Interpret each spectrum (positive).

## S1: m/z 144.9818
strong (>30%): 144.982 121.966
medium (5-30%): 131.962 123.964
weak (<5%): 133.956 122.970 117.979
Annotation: Likely inorganic or metal-containing ion. RT = 14.5 min

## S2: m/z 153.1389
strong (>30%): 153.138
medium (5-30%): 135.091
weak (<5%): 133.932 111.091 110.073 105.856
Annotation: Ion formula probably C9H17N2+. RT = 14.5 min

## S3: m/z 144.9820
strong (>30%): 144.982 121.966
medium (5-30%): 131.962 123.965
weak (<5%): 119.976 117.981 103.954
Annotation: Likely inorganic or metal-containing ion. RT = 14.5 min

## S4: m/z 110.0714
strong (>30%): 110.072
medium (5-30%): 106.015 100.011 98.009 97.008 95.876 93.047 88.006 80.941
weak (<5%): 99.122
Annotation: Ion formula probably C5H8N3+. RT = 14.5 min

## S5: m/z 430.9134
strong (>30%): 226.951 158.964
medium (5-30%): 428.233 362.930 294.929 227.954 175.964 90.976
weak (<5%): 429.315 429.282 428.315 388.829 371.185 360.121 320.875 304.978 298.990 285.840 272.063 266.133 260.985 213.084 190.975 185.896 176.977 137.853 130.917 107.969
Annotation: Likely inorganic or metal-containing ion. RT = 14.5 min

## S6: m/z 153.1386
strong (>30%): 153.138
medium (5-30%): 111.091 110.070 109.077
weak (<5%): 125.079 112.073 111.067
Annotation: Ion formula C9H17N2+; adduct and structure open. RT = 14.5 min

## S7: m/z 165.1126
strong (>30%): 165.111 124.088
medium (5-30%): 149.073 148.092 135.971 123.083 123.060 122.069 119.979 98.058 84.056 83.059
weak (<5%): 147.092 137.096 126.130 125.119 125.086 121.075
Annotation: Ion formula probably C8H13N4+. This scan alone may not settle the call. RT = 14.5 min.
Peak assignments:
165.111 C8H13N4+ (precursor)
124.088 C6H10N3+ loss of C2H3N
121.075 C7H9N2+ loss of CH4N2
84.056 C3H6N3+ loss of C5H7N
83.059 C4H7N2+ loss of C4H6N2

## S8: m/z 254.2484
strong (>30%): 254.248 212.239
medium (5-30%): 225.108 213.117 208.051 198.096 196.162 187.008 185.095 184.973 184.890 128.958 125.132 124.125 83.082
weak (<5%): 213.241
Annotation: Ion formula probably C16H32NO+. RT = 14.5 min

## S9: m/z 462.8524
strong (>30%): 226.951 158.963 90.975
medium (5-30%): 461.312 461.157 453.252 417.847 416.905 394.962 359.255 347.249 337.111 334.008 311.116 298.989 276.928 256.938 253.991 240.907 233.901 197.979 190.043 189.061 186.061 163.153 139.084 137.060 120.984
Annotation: Likely inorganic or metal-containing ion. This scan alone may not settle the call. RT = 14.5 min

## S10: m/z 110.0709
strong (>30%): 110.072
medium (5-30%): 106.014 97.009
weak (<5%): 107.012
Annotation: Likely formula C5H7N3 ([M+H]+, ion C5H8N3+). RT = 14.5 min

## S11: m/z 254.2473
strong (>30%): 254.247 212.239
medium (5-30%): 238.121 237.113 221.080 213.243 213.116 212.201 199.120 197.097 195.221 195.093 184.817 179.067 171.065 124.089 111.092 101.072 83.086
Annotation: Ion formula probably C16H32NO+. RT = 14.5 min

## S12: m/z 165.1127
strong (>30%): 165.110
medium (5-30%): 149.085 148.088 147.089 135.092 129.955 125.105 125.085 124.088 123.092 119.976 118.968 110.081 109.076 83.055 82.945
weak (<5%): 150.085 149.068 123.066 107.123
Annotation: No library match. No confident formula. Precursor loses C3H6 to 123.066. Small ions: 123.092 C7H11N2+, 109.076 C6H9N2+. RT = 14.6 min

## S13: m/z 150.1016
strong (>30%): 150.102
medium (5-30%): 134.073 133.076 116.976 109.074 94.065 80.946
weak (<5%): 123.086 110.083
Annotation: Ion formula probably C8H12N3+. This scan alone may not settle the call. RT = 14.6 min

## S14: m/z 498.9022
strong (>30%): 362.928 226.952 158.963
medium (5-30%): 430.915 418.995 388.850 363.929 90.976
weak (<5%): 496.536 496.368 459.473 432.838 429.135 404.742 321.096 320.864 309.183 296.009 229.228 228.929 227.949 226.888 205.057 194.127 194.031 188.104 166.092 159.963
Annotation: Likely inorganic or metal-containing ion. RT = 14.6 min

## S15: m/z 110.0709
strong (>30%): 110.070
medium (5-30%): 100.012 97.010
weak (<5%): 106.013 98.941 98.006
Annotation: Ion formula probably C5H8N3+. This scan alone may not settle the call. RT = 14.6 min

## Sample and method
Organism or sample type: Citrus sinensis
Mass spectrometer: maXis 4G
Preparation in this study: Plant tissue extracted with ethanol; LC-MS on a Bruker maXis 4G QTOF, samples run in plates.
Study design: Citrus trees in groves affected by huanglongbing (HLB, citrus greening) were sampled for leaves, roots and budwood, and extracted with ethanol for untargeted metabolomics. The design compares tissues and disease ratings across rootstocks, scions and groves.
Run details: material: Leaf; health: Unclassified; strain: Ruby Red; hlb disease rating: 1; genotype: rootstock: 897 (Cleo x Flying Dragon Trifoliate)
Data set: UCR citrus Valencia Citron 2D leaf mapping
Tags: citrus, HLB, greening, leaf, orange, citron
